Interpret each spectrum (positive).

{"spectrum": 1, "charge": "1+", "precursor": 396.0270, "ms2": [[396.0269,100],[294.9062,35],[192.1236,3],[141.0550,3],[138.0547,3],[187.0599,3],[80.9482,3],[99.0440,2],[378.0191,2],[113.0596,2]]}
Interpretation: Low-mass fragments fit 141.0550 C7H9O3+, 138.0547 C7H8NO2+, 113.0596 C6H9O2+, 99.0440 C5H7O2+. Retention 0.6 min.

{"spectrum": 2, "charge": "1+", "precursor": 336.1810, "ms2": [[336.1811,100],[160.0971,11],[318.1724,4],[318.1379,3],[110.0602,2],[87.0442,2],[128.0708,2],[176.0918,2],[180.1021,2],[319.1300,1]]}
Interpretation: Ion formula probably C18H26NO5+. Retention 0.7 min.
Assigned peaks: 87.0442 = C4H7O2+; 110.0602 = C6H8NO+; 128.0708 = C6H10NO2+; 160.0971 = C7H14NO3+; 176.0918 = C7H14NO4+; 180.1021 = C10H14NO2+; 336.1811 = precursor

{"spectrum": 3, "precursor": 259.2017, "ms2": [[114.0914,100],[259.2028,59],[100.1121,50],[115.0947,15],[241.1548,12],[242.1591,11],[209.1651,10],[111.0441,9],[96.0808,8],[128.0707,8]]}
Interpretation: Tentatively 7-(6-aminohexylamino)-7-oxoheptanoic acid, NCCCCCCNC(=O)CCCCCC(=O)O or a related isomer (C13H26N2O3, [M+H]+). Class: Fatty Acyls. Retention 1.3 min.
Assigned peaks: 96.0808 = C6H10N+; 100.1121 = C6H14N+; 111.0441 = C6H7O2+; 114.0914 = C6H12NO+; 128.0707 = C6H10NO2+; 209.1651 = C12H21N2O+ (loss of CH6O2); 259.2028 = precursor

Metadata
Source given for the study: environmental samples
MS platform: Q Exactive
Study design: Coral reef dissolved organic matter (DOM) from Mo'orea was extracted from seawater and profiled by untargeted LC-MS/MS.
Setting: coral reef, Mo'orea
Material: seawater DOM (PPL extract)
Method: Q Exactive LC-MS/MS, PPL extract
Data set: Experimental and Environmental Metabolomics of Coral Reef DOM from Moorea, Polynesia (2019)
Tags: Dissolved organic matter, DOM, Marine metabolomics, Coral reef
